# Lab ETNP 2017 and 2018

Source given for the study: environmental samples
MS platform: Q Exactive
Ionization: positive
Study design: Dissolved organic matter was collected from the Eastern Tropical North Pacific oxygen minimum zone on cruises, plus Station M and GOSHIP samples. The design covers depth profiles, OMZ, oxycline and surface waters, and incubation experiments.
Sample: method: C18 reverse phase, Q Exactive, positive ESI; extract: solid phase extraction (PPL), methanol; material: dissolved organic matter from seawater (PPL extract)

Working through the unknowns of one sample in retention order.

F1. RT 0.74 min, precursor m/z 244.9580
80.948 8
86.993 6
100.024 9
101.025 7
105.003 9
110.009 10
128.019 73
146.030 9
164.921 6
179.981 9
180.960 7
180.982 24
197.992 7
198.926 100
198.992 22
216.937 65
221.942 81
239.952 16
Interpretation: Reads as inorganic or metal-containing ion.

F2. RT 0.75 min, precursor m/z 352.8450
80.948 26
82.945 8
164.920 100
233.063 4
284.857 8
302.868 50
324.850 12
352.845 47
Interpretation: Reads as inorganic or metal-containing ion.

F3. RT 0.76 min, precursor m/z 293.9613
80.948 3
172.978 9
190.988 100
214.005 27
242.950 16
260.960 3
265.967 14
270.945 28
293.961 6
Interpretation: Reads as inorganic or metal-containing ion.

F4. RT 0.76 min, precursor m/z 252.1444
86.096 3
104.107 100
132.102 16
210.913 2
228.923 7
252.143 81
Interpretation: Ion C10H22NO6+, likely [M]+ of C10H22NO6; structure open.
Annotated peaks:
  252.143 precursor
  132.102 C6H14NO2+ (loss of C4H8O4)
  104.107 C5H14NO+ (loss of C5H8O5)
Candidates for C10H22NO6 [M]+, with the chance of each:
  C[N+](C)(C)CCOC(=O)C(O)C(O)C(O)CO (in silico) (0.20)
  other (0.80)

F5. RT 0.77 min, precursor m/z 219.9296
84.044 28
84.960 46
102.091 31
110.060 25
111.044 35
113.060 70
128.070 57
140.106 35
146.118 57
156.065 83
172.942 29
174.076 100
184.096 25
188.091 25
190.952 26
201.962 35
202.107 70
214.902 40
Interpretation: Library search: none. No confident formula.

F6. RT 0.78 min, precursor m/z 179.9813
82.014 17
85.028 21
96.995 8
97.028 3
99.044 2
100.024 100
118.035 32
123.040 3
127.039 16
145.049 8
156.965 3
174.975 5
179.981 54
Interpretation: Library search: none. No confident formula. Neutral losses: SO3 to 100.024.

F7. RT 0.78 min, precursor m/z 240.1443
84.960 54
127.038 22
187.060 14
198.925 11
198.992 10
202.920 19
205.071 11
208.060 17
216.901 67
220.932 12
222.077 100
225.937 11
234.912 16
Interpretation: Ion formula probably C9H22NO6+. This ion alone may not settle the call.

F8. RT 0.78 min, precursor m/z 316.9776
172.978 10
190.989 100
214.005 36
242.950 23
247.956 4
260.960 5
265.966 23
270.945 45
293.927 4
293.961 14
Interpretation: Reads as inorganic or metal-containing ion.

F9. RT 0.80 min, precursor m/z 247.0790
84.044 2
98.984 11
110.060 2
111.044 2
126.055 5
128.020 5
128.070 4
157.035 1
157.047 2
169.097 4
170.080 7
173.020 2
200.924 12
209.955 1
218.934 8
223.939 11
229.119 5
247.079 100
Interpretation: Ion formula probably C8H16NaO7+. A better scan would help confirm this.

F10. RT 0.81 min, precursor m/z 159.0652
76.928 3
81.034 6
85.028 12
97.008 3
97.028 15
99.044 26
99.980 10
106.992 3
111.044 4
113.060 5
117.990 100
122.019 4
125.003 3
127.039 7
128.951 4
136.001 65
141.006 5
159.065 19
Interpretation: Ion formula C7H11O4+; adduct and structure open. A better scan would help confirm this. Much of the strong signal is not assigned to this ion.

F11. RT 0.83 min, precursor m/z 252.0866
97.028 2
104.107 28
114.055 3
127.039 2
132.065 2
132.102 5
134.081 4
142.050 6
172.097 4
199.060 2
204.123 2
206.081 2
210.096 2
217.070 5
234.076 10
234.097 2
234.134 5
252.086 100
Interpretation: Ion C12H14NO5+, likely [M+H]+ of C12H13NO5; structure open.

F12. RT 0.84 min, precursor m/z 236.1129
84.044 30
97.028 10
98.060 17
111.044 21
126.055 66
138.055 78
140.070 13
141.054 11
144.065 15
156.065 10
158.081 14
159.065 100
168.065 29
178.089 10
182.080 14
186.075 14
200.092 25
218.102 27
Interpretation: Ion C9H18NO6+, likely [M+H]+ of C9H17NO6; structure open.
Annotated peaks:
  218.102 C9H16NO5+ (loss of H2O)
  200.092 C9H14NO4+ (loss of 2 H2O)
  186.075 C8H12NO4+ (loss of CH6O2)
  182.080 C9H12NO3+ (loss of 3 H2O)
  168.065 C8H10NO3+ (loss of CH8O3)
  159.065 C7H11O4+ (loss of C2H7NO2)
  158.081 C7H12NO3+ (loss of C2H6O3)
  156.065 C7H10NO3+ (loss of C2H8O3)
  144.065 C6H10NO3+ (loss of C3H8O3)
  141.054 C7H9O3+ (loss of C2H9NO3)
  140.070 C7H10NO2+ (loss of C2H8O4)
  138.055 C7H8NO2+ (loss of C2H10O4)
  126.055 C6H8NO2+ (loss of C3H10O4)
  111.044 C6H7O2+ (loss of C3H11NO4)
  98.060 C5H8NO+ (loss of C4H10O5)
  97.028 C5H5O2+ (loss of C4H13NO4)
  84.044 C4H6NO+ (loss of C5H12O5)

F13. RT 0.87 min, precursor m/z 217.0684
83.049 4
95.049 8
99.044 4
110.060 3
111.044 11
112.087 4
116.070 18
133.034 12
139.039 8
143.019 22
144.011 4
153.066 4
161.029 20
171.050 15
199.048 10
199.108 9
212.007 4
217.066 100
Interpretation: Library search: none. No confident formula. By mass alone: 153.066 C7H9N2O2+, 110.060 C6H8NO+, 99.044 C5H7O2+.

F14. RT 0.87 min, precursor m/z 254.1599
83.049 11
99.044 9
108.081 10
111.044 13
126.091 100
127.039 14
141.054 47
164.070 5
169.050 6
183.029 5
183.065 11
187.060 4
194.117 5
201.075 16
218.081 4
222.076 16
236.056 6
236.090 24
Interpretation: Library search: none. No confident formula.

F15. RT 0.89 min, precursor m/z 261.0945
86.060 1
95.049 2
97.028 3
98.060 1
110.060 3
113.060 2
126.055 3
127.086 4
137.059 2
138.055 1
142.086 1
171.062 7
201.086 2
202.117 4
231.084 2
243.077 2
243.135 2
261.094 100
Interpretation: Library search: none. No confident formula. Neutral losses: CH2O to 231.084. By mass alone: 142.086 C7H12NO2+, 138.055 C7H8NO2+, 127.086 C6H11N2O+, 126.055 C6H8NO2+, 110.060 C6H8NO+, 98.060 C5H8NO+, 97.028 C5H5O2+, 95.049 C6H7O+, 86.060 C4H8NO+.

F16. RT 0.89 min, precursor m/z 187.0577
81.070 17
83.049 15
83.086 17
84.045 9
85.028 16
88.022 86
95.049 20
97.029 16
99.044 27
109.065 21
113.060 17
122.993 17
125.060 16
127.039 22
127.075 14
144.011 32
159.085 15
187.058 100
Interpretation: Ion formula C6H12NaO5+; adduct and structure open. A better scan would help confirm this.

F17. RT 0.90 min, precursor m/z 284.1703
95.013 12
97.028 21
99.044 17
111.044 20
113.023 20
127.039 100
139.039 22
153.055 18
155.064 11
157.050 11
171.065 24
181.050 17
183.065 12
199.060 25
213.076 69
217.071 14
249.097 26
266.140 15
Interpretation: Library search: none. No confident formula.

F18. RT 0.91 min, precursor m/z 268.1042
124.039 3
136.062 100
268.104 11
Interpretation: Likely Adenosine, Nc1ncnc2c1ncn2C1OC(CO)C(O)C1O (C10H13N5O4, [M+H]+).
Annotated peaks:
  268.104 precursor
  136.062 C5H6N5+ protonated adenine
Candidates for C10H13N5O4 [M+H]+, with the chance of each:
  Adenosine, Nc1ncnc2c1ncn2C1OC(CO)C(O)C1O (0.81)
  other (0.19)

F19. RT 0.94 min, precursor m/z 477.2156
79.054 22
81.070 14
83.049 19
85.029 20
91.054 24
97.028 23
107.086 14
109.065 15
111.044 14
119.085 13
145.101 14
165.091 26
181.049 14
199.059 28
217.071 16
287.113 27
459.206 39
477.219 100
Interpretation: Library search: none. Ranked ion formulas (unconfirmed): C17H34N4NaO10+, score 0.11. Neutral losses: H2O to 459.206. By mass alone: 165.091 C10H13O2+, 145.101 C11H13+, 119.085 C9H11+, 111.044 C6H7O2+, 109.065 C7H9O+, 107.086 C8H11+, 97.028 C5H5O2+, 91.054 C7H7+, 85.029 C4H5O2+, 83.049 C5H7O+, 81.070 C6H9+, 79.054 C6H7+. Commonly read as 91.054 (benzyl or tropylium), though other structures fit.

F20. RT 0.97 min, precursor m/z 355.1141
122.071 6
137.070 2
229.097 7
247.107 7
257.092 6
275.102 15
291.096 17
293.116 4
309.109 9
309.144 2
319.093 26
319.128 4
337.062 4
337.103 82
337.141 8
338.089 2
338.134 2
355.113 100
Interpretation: Ion C15H19N2O8+, likely [M+H]+ of C15H18N2O8; structure open.
Annotated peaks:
  355.113 precursor
  337.103 C15H17N2O7+ (loss of H2O)
  319.093 C15H15N2O6+ (loss of 2 H2O)
  309.109 C14H17N2O6+ (loss of CH2O2)
  291.096 C14H15N2O5+ (loss of CH2O2 + H2O)
  275.102 C14H15N2O4+ (loss of CH4O4)
  257.092 C14H13N2O3+ (loss of CH6O5)
  247.107 C13H15N2O3+ (loss of C2H4O5)
  229.097 C13H13N2O2+ (loss of C2H6O6)
Candidates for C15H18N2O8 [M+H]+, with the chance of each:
  O=C(O)CCCC(NC=CC1=CC(C(=O)O)=NC(C(=O)O)C1)C(=O)O (in silico) (0.08)
  Nc1c(CC(=O)O)c(N)c(CC(=O)O)c(CC(=O)O)c1CCC(=O)O (0.04)
  Nc1c(CCC(=O)O)c(CC(=O)O)c(N)c(CC(=O)O)c1CC(=O)O (0.03)
  other (0.85)

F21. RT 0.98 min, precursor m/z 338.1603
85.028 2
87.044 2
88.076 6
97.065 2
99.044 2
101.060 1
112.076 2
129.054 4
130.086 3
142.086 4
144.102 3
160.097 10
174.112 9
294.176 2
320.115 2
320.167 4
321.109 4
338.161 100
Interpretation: Ion formula probably C17H24NO6+. A better scan would help confirm this.
Annotated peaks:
  338.161 precursor
  174.112 C8H16NO3+ (loss of C9H8O3)
  160.097 C7H14NO3+ (loss of C10H10O3)
  129.054 C6H9O3+
  101.060 C5H9O2+
  99.044 C5H7O2+
  97.065 C6H9O+
  87.044 C4H7O2+
  85.028 C4H5O2+

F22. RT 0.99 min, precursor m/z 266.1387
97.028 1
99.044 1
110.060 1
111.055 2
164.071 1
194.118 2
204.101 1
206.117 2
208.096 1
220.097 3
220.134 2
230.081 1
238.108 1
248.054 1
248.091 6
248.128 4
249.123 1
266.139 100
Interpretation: Ion formula probably C14H20NO4+.
Annotated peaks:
  266.139 precursor
  248.128 C14H18NO3+ (loss of H2O)
  238.108 C12H16NO4+ (loss of C2H4)
  220.134 C13H18NO2+ (loss of CH2O2)
  220.097 C12H14NO3+ (loss of C2H6O)
  208.096 C11H14NO3+ (loss of C3H6O)
  206.117 C12H16NO2+ (loss of C2H4O2)
  194.118 C11H16NO2+ (loss of C3H4O2)
  164.071 C9H10NO2+ (loss of C5H10O2)
  110.060 C6H8NO+ (loss of C8H12O3)
  99.044 C5H7O2+ (loss of C9H13NO2)
  97.028 C5H5O2+ (loss of C9H15NO2)

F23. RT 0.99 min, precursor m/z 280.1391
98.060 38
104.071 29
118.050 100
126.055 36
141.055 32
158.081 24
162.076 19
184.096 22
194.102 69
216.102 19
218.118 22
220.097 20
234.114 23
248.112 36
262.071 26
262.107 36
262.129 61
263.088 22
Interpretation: Ion C11H22NO7+, likely [M+H]+ of C11H21NO7; structure open.
Annotated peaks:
  262.129 C11H20NO6+ (loss of H2O)
  248.112 C10H18NO6+ (loss of CH4O)
  194.102 C7H16NO5+ (loss of C4H6O2)
  184.096 C9H14NO3+ (loss of C2H8O4)
  162.076 C6H12NO4+ (loss of C5H10O3)
  158.081 C7H12NO3+ (loss of C4H10O4)
  141.055 C7H9O3+ (loss of C4H13NO4)
  126.055 C6H8NO2+ (loss of C5H14O5)
  118.050 C4H8NO3+ (loss of C7H14O4)
  104.071 C4H10NO2+ (loss of C7H12O5)
  98.060 C5H8NO+ (loss of C6H14O6)

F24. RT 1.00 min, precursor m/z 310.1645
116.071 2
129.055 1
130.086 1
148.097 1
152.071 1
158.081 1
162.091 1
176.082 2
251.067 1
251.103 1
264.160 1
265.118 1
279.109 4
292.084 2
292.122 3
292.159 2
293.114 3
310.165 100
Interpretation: Ion formula probably C16H24NO5+. This ion alone may not settle the call.

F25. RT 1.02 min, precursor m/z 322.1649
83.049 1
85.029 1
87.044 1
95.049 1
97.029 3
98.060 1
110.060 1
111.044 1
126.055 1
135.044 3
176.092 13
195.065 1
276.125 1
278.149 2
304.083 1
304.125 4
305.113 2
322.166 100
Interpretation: Ion formula probably C17H24NO5+.
Annotated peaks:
  322.166 precursor
  195.065 C10H11O4+ (loss of C7H13NO)
  176.092 C7H14NO4+ (loss of C10H10O)
  135.044 C8H7O2+ (loss of C9H17NO3)
  126.055 C6H8NO2+ (loss of C11H16O3)
  111.044 C6H7O2+
  110.060 C6H8NO+
  98.060 C5H8NO+
  97.029 C5H5O2+
  95.049 C6H7O+
  87.044 C4H7O2+
  85.029 C4H5O2+
  83.049 C5H7O+
